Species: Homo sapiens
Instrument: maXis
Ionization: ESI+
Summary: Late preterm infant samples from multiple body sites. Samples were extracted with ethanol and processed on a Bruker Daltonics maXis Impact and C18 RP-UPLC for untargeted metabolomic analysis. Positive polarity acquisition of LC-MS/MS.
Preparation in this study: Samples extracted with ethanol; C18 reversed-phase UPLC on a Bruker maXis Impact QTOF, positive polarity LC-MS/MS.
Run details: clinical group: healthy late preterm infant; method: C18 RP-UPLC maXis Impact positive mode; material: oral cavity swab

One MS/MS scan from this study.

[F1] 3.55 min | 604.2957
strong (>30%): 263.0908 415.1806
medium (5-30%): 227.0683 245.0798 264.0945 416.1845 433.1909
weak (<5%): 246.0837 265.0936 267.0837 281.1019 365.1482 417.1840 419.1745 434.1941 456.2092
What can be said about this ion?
Tentative composition C26H46N5O9S+. This ion alone may not settle the call.
